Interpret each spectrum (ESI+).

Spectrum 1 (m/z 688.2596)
121.065 5 C8H9O+
133.029 4 C8H5O2+
137.060 5 C8H9O2+
149.060 35 C9H9O2+
151.039 4 C8H7O3+
153.055 28 C8H9O3+
164.071 4 C9H10NO2+
165.055 6 C9H9O3+
177.055 11 C10H9O3+
191.070 10 C11H11O3+
195.065 100 C10H11O4+
303.123 4 C17H19O5+
312.123 7 C18H18NO4+
345.133 48 C19H21O6+
Annotation: Best ion formula, uncertain: C34H42NO14+. It comes off at 302 s.

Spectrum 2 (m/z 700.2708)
138.091 13 C8H12NO+
166.086 74 C9H12NO2+
204.066 7 C11H10NO3+
273.123 8 C15H17N2O3+
325.118 15 C18H17N2O4+
341.113 27 C18H17N2O5+
353.113 21 C19H17N2O5+
373.139 9 C19H21N2O6+
385.140 8 C20H21N2O6+
465.189 7
478.197 9 C26H28N3O6+
488.182 12 C27H26N3O6+
506.193 100 C27H28N3O7+
538.218 16 C28H32N3O8+
Annotation: Best ion formula, uncertain: C34H42N3O13+. It comes off at 302 s.

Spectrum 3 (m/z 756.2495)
121.065 11 C8H9O+
127.039 10 C6H7O3+
137.060 33 C8H9O2+
149.060 28 C9H9O2+
153.055 30 C8H9O3+
164.070 10 C9H10NO2+
195.065 100 C10H11O4+
207.065 42 C11H11O4+
315.123 29 C18H19O5+
328.094 38 C18H16O6+•
343.118 56 C19H19O6+
345.133 40 C19H21O6+
371.113 40 C20H19O7+
508.197 90 C28H30NO8+
Annotation: C37H42NO16+; most likely C37H41NO16 as [M+H]+. No structure assigned. It comes off at 310 s.

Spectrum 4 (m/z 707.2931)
166.087 7 C9H12NO2+
397.140 5 C21H21N2O6+
454.138 5
472.149 18 C26H22N3O6+
478.198 10 C26H28N3O6+
492.170 7
504.177 8 C27H26N3O7+
518.192 13 C28H28N3O7+
524.239 8 C28H34N3O7+
536.203 6 C28H30N3O8+
550.219 100 C29H32N3O8+
551.227 35
568.230 21 C29H34N3O9+
657.255 12 C35H37N4O9+ (loss of CH6O2)
Annotation: C36H43N4O11+; most likely C36H42N4O11 as [M+H]+. No structure assigned. It comes off at 318 s.

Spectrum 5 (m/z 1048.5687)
84.081 56 C5H10N+
85.029 35 C4H5O2+
93.070 7 C7H9+
107.086 6 C8H11+
121.102 5 C9H13+
129.055 21 C6H9O3+
144.102 14 C7H14NO2+
288.143 10
304.139 24 C13H22NO7+
306.155 89 C13H24NO7+
594.394 8
638.256 7
902.516 11
1048.570 100 precursor
Annotation: Best ion formula, uncertain: C51H86NO21+. It comes off at 318 s.

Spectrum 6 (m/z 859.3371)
541.180 3
646.238 5
660.253 12 C33H39N3NaO10+
664.248 8 C32H39N3NaO11+
672.215 9
676.245 6
690.226 11 C33H37N3NaO12+
704.243 100 C34H39N3NaO12+
705.251 14
722.246 4 C37H40NO14+
736.269 48 C35H43N3NaO13+
737.276 5
827.309 16
859.336 15 precursor
Annotation: Best ion formula, uncertain: C42H52N4NaO14+. It comes off at 319 s.

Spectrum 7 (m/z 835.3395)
351.098 13 C19H15N2O5+
366.121 18 C20H18N2O5+•
383.124 22 C20H19N2O6+
456.155 14 C26H22N3O5+
518.192 18 C28H28N3O7+
519.199 17 C25H31N2O10+
536.203 31 C28H30N3O8+
550.218 29 C29H32N3O8+
551.229 14
640.250 12 C32H38N3O11+
641.261 34
680.245 31 C34H38N3O12+
681.253 20
713.279 100
Annotation: Best ion formula, uncertain: C42H51N4O14+. It comes off at 323 s.

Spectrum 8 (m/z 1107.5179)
201.123 2
363.090 24 C12H20NaO11+
365.105 11 C12H22NaO11+
493.150 1
621.363 2
765.401 10
767.419 50 C38H64NaO14+
1107.519 100 precursor
Annotation: Tentatively Capsianoside ii, C=CC(C)(CCC=C(C)CCC=C(C)CCC=C(C)COC1OC(C)C(O)C(OC2OC(COC3OC(C)C(O)C(O)C3O)C(O)C(O)C2O)C1O)OC1OC(CO)C(O)C(O)C1OC1OC(CO)C(O)C(O)C1O or a related isomer (C50H84O25, [M+Na]+). It comes off at 325 s.
Candidates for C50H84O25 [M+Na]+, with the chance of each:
Capsianoside ii, C=CC(C)(CCC=C(C)CCC=C(C)CCC=C(C)COC1OC(C)C(O)C(OC2OC(COC3OC(C)C(O)C(O)C3O)C(O)C(O)C2O)C1O)OC1OC(CO)C(O)C(O)C1OC1OC(CO)C(O)C(O)C1O 0.61
C=CC(C)(CCC=C(C)CCC=C(C)CCC=C(C)COC1OC(COC2OC(C)C(O)C(O)C2O)C(OC2OC(C)C(O)C(O)C2O)C(O)C1O)OC1OC(CO)C(O)C(O)C1OC1OC(CO)C(O)C(O)C1O 0.12
C=CC(C)(CCC=C(C)CCC=C(C)CCC=C(C)COC1OC(COC2OC(C)C(O)C(O)C2O)C(OC2OC(C)C(O)C(O)C2O)C(O)C1O)OC1OC(CO)C(OC2OC(CO)C(O)C(O)C2O)C(O)C1O 0.09
C=CC(C)(CCC=C(CC)CCC=C(C)CCC=C(C)OC1OC(COC2OC(C)C(O)C(O)C2O)C(OC2OC(C)C(O)C(O)C2O)C(O)C1O)OC1OC(CO)C(OC2OC(CO)C(O)C(O)C2O)C(O)C1O 0.04
not listed 0.14

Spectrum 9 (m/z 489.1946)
155.011 3
167.032 3
227.053 4 C8H12NaO6+
241.141 100 C11H22NaO4+
261.221 2
271.042 92 C9H12NaO8+
335.258 7
445.204 4
Annotation: Best ion formula, uncertain: C20H34NaO12+. It comes off at 327 s.
Candidates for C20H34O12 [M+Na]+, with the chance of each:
CCCCCCCC1(OC)OC(C(=O)OC)(C(O)(C(=O)OC)C(O)C(=O)OC)C(O)C1O 0.11
not listed 0.89

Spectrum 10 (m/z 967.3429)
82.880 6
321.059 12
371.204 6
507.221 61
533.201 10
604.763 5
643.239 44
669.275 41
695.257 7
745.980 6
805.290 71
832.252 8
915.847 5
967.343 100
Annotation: Neutral losses: C6H10O5 to 805.290, C12H20O10 to 643.239. It comes off at 328 s.

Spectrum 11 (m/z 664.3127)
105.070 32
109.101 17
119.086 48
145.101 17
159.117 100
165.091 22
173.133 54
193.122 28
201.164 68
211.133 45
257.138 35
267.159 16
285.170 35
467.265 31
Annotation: Formula candidates: C37H46NO10+ (100% of fragment height). Low-mass fragments fit 173.133 C13H17+, 165.091 C10H13O2+, 159.117 C12H15+, 145.101 C11H13+, 119.086 C9H11+, 109.101 C8H13+, 105.070 C8H9+. It comes off at 329 s.

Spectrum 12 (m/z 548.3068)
103.039 5 C4H7O3+
161.096 10 C11H13O+
191.143 19 C13H19O+
209.081 5 C11H13O4+
219.138 5 C14H19O2+
223.096 22 C12H15O4+
231.174 12 C16H23O+
251.128 9 C14H19O4+
263.128 43 C15H19O4+
265.144 7 C15H21O4+
279.159 4
293.175 100 C17H25O4+
333.206 66
335.222 8 C20H31O4+
Annotation: C26H46NO11+; most likely C26H42O11 as [M+NH4]+. No structure assigned. It comes off at 332 s.

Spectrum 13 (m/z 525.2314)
168.829 2
195.065 3 C10H11O4+
224.173 1
241.180 2 C14H25O3+
242.182 2
289.054 2 C9H14NaO9+
301.089 7 C11H18NaO8+
345.079 24 C12H18NaO10+
439.232 2 C23H35O8+ (loss of CH3NaO3)
463.231 7 C23H36NaO8+ (loss of CH2O3)
481.242 19 C23H38NaO9+ (loss of CO2)
489.208 3
507.220 19 C24H36NaO10+ (loss of H2O)
525.231 100 precursor
Annotation: C24H38NaO11+; most likely C24H38O11 as [M+Na]+. No structure assigned. A better scan would help confirm this. It comes off at 334 s.

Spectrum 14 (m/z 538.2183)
138.091 24 C8H12NO+
166.086 100 C9H12NO2+
204.066 16 C11H10NO3+
273.123 7 C15H17N2O3+
325.118 20 C18H17N2O4+
335.104 6 C19H15N2O4+
341.113 28 C18H17N2O5+
353.113 31 C19H17N2O5+
385.139 6 C20H21N2O6+
460.187 7 C26H26N3O5+ (loss of C2H6O3)
465.189 8
478.198 9 C26H28N3O6+ (loss of C2H4O2)
488.181 13 C27H26N3O6+ (loss of CH6O2)
506.192 42 C27H28N3O7+ (loss of CH4O)
Annotation: C28H32N3O8+; most likely C28H31N3O8 as [M+H]+. No structure assigned. It comes off at 342 s.

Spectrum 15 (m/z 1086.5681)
85.029 100 C4H5O2+
95.086 20 C7H11+
109.101 25 C8H13+
111.044 35 C6H7O2+
121.101 20 C9H13+
129.055 77 C6H9O3+
147.065 39 C6H11O4+
149.132 19 C11H17+
215.179 19 C16H23+
239.091 39 C12H15O5+
257.102 21 C12H17O6+
271.242 42 C20H31+
275.112 25 C12H19O7+
293.123 48 C12H21O8+
Annotation: Tentatively C=CC(C)(CCC=C(C)CCC=C(C)CCC=C(C)COC1OC(COC2OC(C)C(O)C(O)C2O)C(OC2OC(C)C(O)C(O)C2O)C(O)C1O)OC1OC(CO)C(OC2OC(C)C(O)C(O)C2O)C(O)C1O or a related isomer (C50H84O24, [M+NH4]+). It comes off at 343 s.
Candidates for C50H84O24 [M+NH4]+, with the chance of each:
C=CC(C)(CCC=C(C)CCC=C(C)CCC=C(C)COC1OC(COC2OC(C)C(O)C(O)C2O)C(OC2OC(C)C(O)C(O)C2O)C(O)C1O)OC1OC(CO)C(OC2OC(C)C(O)C(O)C2O)C(O)C1O 0.29
not listed 0.71

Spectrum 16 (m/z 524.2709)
85.029 20 C4H5O2+
97.029 8 C5H5O2+
105.019 17 C3H5O4+
109.029 13 C6H5O2+
127.039 35 C6H7O3+
145.050 17 C6H9O4+
159.029 9 C6H7O5+
177.164 11 C13H21+
195.174 62 C13H23O+
223.169 100 C14H23O2+
231.049 8 C9H11O7+
239.237 11 C16H31O+
240.241 16
241.180 85 C14H25O3+
Annotation: Best ion formula, uncertain: C23H42NO12+. This ion alone may not settle the call. It comes off at 344 s.

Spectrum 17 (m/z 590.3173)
173.096 38 C12H13O+
189.127 8 C13H17O+
215.107 11 C14H15O2+
217.122 25 C14H17O2+
231.138 12 C15H19O2+
235.133 7 C14H19O3+
247.133 9 C15H19O3+
259.133 65 C16H19O3+
281.138 21 C15H21O5+
305.139 8 C17H21O5+
311.149 14 C16H23O6+
323.149 100 C17H23O6+
351.217 8 C20H31O5+
393.228 7 C22H33O6+
Annotation: Best ion formula, uncertain: C28H48NO12+. It comes off at 348 s.

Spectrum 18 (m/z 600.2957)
76.022 19 C2H6NS+
97.102 10 C7H13+
107.086 14 C8H11+
125.096 28 C8H13O+
162.022 46 C5H8NO3S+
171.101 11 C9H15O3+
179.049 100
189.112 62 C9H17O4+
233.059 19
275.201 33 C18H27O2+
293.211 9
308.091 31 C10H18N3O6S+
368.225 25 C20H34NO3S+
471.253 28 C23H39N2O6S+
Annotation: Best ion formula, uncertain: C28H46N3O9S+. It comes off at 348 s.
Candidates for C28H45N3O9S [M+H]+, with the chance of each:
CCC=CCC=CC(CC(=O)CCCCCCCC(=O)O)SCC(NC(=O)CCC(N)C(=O)O)C(=O)NCC(=O)O (in silico) 0.13
not listed 0.87

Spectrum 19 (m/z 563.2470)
82.873 4
82.878 4
85.029 6 C4H5O2+
243.048 6 C8H12NaO7+
258.190 4
315.195 20
366.167 7
435.234 22
477.246 14 C24H38NaO8+ (loss of C3H2O3)
501.244 8
519.256 100 C26H40NaO9+ (loss of CO2)
545.236 8 C27H38NaO10+ (loss of H2O)
546.265 9
Annotation: C27H40NaO11+; most likely C27H40O11 as [M+Na]+. No structure assigned. It comes off at 351 s.

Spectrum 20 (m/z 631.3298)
56.995 5 H2NaO2+
89.060 10 C4H9O2+
133.086 6 C6H13O3+
183.173 6
221.138 6 C10H21O5+
259.276 5
318.090 7
383.277 100 C20H40NaO5+
464.842 7
587.337 9
619.717 7
631.331 63 precursor
Annotation: Best ion formula, uncertain: C29H52NaO13+. This ion alone may not settle the call. It comes off at 351 s.

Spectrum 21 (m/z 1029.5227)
149.133 41 C11H17+
215.180 55 C16H23+
216.183 40
239.092 52 C12H15O5+
271.242 100 C20H31+
272.245 91
293.123 63 C12H21O8+
294.127 43
489.253 69
635.311 60 C26H51O17+
636.314 44 C33H48O12+•
762.891 42
781.368 51
782.372 41 C39H58O16+•
Annotation: Tentatively Pisumsaponin I, CC1OC(OC2C(OC3C(OC4CCC5(C)C(CCC6(C)C5CC=C5C7CC(C)(C)CC(OC(=O)CC(=O)O)C7(C)CCC56C)C4(C)CO)OC(C(=O)O)C(O)C3O)OC(CO)C(O)C2O)C(O)C(O)C1O or a related isomer (C51H80O21, [M+H]+). A better scan would help confirm this. It comes off at 353 s.

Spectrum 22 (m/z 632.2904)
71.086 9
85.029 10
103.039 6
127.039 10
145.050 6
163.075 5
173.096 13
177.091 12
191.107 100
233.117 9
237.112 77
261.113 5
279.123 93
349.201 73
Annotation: Formula candidates: C29H46NO14+ (96% of fragment height). Low-mass fragments fit 145.050 C6H9O4+, 127.039 C6H7O3+, 103.039 C4H7O3+, 85.029 C4H5O2+. It comes off at 354 s.

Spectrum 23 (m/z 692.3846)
81.034 12 C5H5O+
83.086 9 C6H11+
95.050 5 C6H7O+
111.081 6 C7H11O+
147.117 5 C11H15+
157.101 6 C12H13+
175.112 11 C12H15O+
193.122 59 C12H17O2+
211.133 100 C12H19O3+
267.159 32 C15H23O4+
285.170 77 C15H25O5+
459.274 13
477.285 16
495.296 46 C27H43O8+
Annotation: Likely the lipid MGDG 24:4;O4 (C33H54O14, [M+NH4]+). It comes off at 355 s.

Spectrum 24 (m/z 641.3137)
245.063 2
289.053 3 C9H14NaO9+
325.108 3 C19H17O5+
375.250 41 C21H36NaO4+
380.115 1
393.261 21 C21H38NaO5+
435.271 2
462.193 2
555.314 10 C27H48NaO10+ (loss of C3H2O3)
579.313 1
597.325 50 C29H50NaO11+ (loss of CO2)
641.314 100 precursor
Annotation: C30H50NaO13+; most likely C30H50O13 as [M+Na]+. No structure assigned. It comes off at 359 s.

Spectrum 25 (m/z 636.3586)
95.086 4 C7H11+
109.102 4
123.117 22 C9H15+
133.102 4
135.117 10 C10H15+
147.117 13 C11H15+
165.128 24 C11H17O+
193.122 53 C12H17O2+
195.138 7 C12H19O2+
203.180 5 C15H23+
211.133 5 C12H19O3+
229.143 58 C12H21O4+
317.247 100 C21H33O2+
335.258 57 C21H35O3+
Annotation: Best ion formula, uncertain: C30H54NO13+. A better scan would help confirm this. It comes off at 360 s.

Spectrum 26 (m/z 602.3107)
95.086 4
137.132 3
231.044 2
242.121 5 C12H20NO2S+
277.216 7
295.228 4
335.205 5 C20H31O2S+
344.140 16 C15H24N2O5S+•
352.231 11 C20H34NO2S+
353.215 2
370.241 5 C20H36NO3S+
455.258 100 C23H39N2O5S+
527.278 5 C26H43N2O7S+ (loss of C2H5NO2)
602.314 3 precursor
Annotation: Best ion formula, uncertain: C28H48N3O9S+. This spectrum alone may not be enough to confirm it. It comes off at 377 s.

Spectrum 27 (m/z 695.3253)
82.879 2
87.018 2
165.000 2 C2H6NaO7+
283.153 3 C13H24NaO5+
304.689 2
336.660 3
467.189 19 C21H32NaO10+
469.205 19 C21H34NaO10+
598.030 2
680.023 2
695.324 100 precursor
Annotation: Best ion formula, uncertain: C33H52NaO14+. It comes off at 380 s.

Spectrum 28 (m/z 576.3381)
95.086 4 C7H11+
97.117 3
103.039 10 C4H7O3+
111.117 5 C8H15+
177.091 10 C11H13O2+
189.128 4
223.170 5 C14H23O2+
241.107 5 C12H17O5+
241.181 4
263.164 3
309.134 6 C16H21O6+
309.169 100 C17H25O5+
337.201 7 C19H29O5+
379.248 99 C22H35O5+
Annotation: C28H50NO11+; most likely C28H46O11 as [M+NH4]+. No structure assigned. A better scan would help confirm this. It comes off at 385 s.

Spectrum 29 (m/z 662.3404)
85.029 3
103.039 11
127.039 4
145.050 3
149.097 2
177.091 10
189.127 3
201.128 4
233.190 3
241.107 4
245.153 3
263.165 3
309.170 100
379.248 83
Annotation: Formula candidates: C31H52NO14+ (97% of fragment height). Low-mass fragments fit 103.039 C4H7O3+. It comes off at 389 s.

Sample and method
Species named by the depositors: Viridiplantae
Acquired on: Orbitrap Fusion
Setting: botanical garden, adult live plants
Dataset: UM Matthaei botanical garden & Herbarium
